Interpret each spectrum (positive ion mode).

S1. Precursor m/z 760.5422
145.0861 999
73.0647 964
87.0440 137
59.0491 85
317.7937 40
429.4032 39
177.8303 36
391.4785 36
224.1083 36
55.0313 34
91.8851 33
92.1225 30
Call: Low-mass fragments fit 145.0861 C7H13O3+, 87.0440 C4H7O2+, 73.0647 C4H9O+. No formula scored well. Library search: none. Observed at 19.0 min.

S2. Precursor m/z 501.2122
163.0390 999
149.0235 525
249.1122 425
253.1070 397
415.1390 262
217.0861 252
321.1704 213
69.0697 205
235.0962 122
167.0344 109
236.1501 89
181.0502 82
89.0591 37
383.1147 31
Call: Likely formula C27H32O9 ([M+H]+, ion C27H33O9+). Observed at 19.0 min.

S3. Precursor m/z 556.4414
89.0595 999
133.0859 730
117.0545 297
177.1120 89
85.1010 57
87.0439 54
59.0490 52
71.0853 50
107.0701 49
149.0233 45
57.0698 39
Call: Main product ions: 177.1120 C8H17O4+, 133.0859 C6H13O3+, 117.0545 C5H9O3+, 89.0595 C4H9O2+, 87.0439 C4H7O2+, 85.1010 C6H13+. [M+NH4]+ of C28H58O9; a weak lead is Octaethylene glycol monododecyl ether, CCCCCCCCCCCCOCCOCCOCCOCCOCCOCCOCCOCCO or something close to it. Likely class: Organooxygen compounds. Observed at 19.1 min.
Possible structures for C28H58O9 [M+NH4]+ (probability): 0.54 Octaethylene glycol monododecyl ether, CCCCCCCCCCCCOCCOCCOCCOCCOCCOCCOCCOCCO | 0.46 not listed

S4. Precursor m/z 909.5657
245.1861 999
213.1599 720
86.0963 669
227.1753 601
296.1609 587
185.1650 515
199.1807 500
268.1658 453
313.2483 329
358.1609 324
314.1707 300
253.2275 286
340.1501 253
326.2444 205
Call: Low-mass fragments fit 86.0963 C5H12N+. No formula scored well. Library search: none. Observed at 18.7 min.

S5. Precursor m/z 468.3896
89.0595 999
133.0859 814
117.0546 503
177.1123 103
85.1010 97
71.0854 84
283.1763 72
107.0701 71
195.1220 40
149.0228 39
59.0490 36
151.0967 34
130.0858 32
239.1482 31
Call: Likely formula C24H50O7 ([M+NH4]+, ion C24H54NO7+). Likely class: Organooxygen compounds. Observed at 19.1 min.
Possible structures for C24H50O7 [M+NH4]+ (probability): 0.38 Hexaethylene glycol monododecyl ether, CCCCCCCCCCCCOCCOCCOCCOCCOCCOCCO | 0.05 CCCCCCCCCCC(C)OCCOCCOCCOCCOCCOCCO (in silico) | 0.57 not listed

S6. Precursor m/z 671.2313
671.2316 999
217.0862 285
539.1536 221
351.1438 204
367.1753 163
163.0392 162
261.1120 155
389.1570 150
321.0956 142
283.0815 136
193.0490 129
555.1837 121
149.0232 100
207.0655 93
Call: Likely formula C32H40O14 ([M+Na]+, ion C32H40NaO14+). Observed at 18.7 min.

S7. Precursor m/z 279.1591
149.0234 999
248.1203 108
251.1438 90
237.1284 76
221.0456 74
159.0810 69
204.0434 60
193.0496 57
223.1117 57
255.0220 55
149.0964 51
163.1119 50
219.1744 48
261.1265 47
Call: Likely formula C16H22O4 ([M+H]+, ion C16H23O4+). Likely class: Benzene and substituted derivatives. Observed at 19.2 min.
Possible structures for C16H22O4 [M+H]+ (probability): 0.10 Dibutyl phthalate, CCCCOC(=O)c1ccccc1C(=O)OCCCC | 0.07 Diisobutyl phthalate, CC(C)COC(=O)c1ccccc1C(=O)OCC(C)C | 0.04 Octyl hydrogen phthalate, CCCCCCCCOC(=O)c1ccccc1C(=O)O | 0.79 not listed

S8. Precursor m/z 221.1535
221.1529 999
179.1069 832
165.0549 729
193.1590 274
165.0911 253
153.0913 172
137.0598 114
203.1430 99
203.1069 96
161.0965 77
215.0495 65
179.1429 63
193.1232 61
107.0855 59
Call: Mass differences fit CO to 193.1590, C3H6 to 179.1069, C4H8 to 165.0911, C5H8 to 153.0913. Likely formula C14H20O2 ([M+H]+, ion C14H21O2+). Observed at 18.9 min.
Possible structures for C14H20O2 [M+H]+ (probability): 0.09 2,6-Di-tert-butyl-1,4-benzoquinone, CC(C)(C)C1=CC(=O)C=C(C(C)(C)C)C1=O | 0.04 3,5-Di-tert-butyl-o-benzoquinone, CC(C)(C)C1=CC(=O)C(=O)C(C(C)(C)C)=C1 | 0.87 not listed

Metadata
Source given for the study: environmental samples
MS platform: Q Exactive
Preparation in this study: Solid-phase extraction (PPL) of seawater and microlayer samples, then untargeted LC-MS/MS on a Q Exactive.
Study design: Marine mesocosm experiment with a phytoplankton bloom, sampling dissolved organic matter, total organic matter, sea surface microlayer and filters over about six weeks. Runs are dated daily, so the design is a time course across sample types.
Sample: material: dissolved organic matter; setting: seaspray mesocosm; extract: solid-phase extraction (PPL)
Dataset: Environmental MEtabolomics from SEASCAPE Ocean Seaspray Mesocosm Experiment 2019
